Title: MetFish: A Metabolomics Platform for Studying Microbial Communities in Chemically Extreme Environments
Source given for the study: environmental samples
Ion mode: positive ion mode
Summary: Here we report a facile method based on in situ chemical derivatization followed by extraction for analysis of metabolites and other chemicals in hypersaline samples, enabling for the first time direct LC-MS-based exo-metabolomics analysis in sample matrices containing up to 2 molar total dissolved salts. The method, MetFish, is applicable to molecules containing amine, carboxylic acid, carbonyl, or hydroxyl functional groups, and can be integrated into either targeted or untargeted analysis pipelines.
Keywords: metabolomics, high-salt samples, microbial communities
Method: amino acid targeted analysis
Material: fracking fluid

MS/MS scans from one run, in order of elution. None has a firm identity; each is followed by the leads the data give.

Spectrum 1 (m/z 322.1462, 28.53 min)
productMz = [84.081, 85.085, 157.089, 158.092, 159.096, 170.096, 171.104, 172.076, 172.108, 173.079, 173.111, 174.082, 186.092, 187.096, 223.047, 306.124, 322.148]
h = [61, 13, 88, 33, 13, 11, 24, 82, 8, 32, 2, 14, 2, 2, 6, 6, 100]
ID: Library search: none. No confident formula. Low-mass fragments fit 172.076 C11H10NO+, 84.081 C5H10N+. Commonly read as 84.081 (lysine or pipecolate immonium), though other structures fit.

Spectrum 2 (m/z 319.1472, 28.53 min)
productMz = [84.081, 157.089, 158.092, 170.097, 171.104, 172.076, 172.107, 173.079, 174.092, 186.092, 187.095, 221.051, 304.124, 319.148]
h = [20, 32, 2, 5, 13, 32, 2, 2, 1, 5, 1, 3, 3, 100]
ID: [M+H]+ of C17H22N2O2S, probably N,N-dimethyl-5-piperidin-1-ylsulfonylnaphthalen-1-amine, CN(C)c1cccc2c(S(=O)(=O)N3CCCCC3)cccc12. Class: Naphthalenes. Confidence 0.74.
Peak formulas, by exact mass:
84.081: C5H10N+ tetrahydropyridinium (piperidine type)
157.089: C11H11N+•
172.076: C11H10NO+
186.092: C12H12NO+
319.148: C17H23N2O2S+ (precursor)
Structure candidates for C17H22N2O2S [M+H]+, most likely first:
N,N-dimethyl-5-piperidin-1-ylsulfonylnaphthalen-1-amine, CN(C)c1cccc2c(S(=O)(=O)N3CCCCC3)cccc12: 74%
not listed: 26%

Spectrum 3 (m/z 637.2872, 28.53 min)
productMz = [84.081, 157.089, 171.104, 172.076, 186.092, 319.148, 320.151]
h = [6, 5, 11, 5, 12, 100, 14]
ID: Tentative composition C34H45N4O4S2+.

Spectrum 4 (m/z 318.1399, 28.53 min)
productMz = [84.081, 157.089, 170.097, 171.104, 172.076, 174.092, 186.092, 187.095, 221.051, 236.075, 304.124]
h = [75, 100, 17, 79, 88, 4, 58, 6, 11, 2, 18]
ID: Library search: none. No confident formula. Low-mass fragments fit 84.081 C5H10N+. Commonly read as 84.081 (lysine or pipecolate immonium), though other structures fit.

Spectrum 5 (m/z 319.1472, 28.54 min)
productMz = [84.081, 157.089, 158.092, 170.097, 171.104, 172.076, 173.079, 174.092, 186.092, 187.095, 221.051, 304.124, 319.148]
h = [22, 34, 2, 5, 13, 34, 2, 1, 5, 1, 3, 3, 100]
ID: [M+H]+ of C17H22N2O2S, probably N,N-dimethyl-5-piperidin-1-ylsulfonylnaphthalen-1-amine, CN(C)c1cccc2c(S(=O)(=O)N3CCCCC3)cccc12. Confidence 0.74.
Peak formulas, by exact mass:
84.081: C5H10N+ tetrahydropyridinium (piperidine type)
157.089: C11H11N+•
172.076: C11H10NO+
186.092: C12H12NO+
319.148: C17H23N2O2S+ (precursor)
Structure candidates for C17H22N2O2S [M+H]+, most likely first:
N,N-dimethyl-5-piperidin-1-ylsulfonylnaphthalen-1-amine, CN(C)c1cccc2c(S(=O)(=O)N3CCCCC3)cccc12: 74%
not listed: 26%

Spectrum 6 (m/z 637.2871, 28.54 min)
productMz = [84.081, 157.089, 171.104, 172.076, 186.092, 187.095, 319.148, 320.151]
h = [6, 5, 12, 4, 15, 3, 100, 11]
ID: Tentative composition C34H45N4O4S2+.

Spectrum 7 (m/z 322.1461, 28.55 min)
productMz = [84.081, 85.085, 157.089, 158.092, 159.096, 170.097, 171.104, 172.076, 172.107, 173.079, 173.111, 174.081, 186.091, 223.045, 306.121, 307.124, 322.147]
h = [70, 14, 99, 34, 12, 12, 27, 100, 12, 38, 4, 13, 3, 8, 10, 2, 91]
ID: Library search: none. No confident formula. Low-mass fragments fit 84.081 C5H10N+. Commonly read as 84.081 (lysine or pipecolate immonium), though other structures fit.

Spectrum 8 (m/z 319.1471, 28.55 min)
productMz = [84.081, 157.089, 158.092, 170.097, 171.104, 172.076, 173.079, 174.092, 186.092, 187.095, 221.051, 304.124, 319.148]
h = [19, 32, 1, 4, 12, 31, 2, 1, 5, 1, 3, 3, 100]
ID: [M+H]+ of C17H22N2O2S, probably N,N-dimethyl-5-piperidin-1-ylsulfonylnaphthalen-1-amine, CN(C)c1cccc2c(S(=O)(=O)N3CCCCC3)cccc12. Class: Naphthalenes. Confidence 0.74.
Peak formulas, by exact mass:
84.081: C5H10N+ tetrahydropyridinium (piperidine type)
157.089: C11H11N+•
172.076: C11H10NO+
186.092: C12H12NO+
304.124: C16H20N2O2S+•
319.148: C17H23N2O2S+ (precursor)
Structure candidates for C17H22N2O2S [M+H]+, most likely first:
N,N-dimethyl-5-piperidin-1-ylsulfonylnaphthalen-1-amine, CN(C)c1cccc2c(S(=O)(=O)N3CCCCC3)cccc12: 74%
not listed: 26%
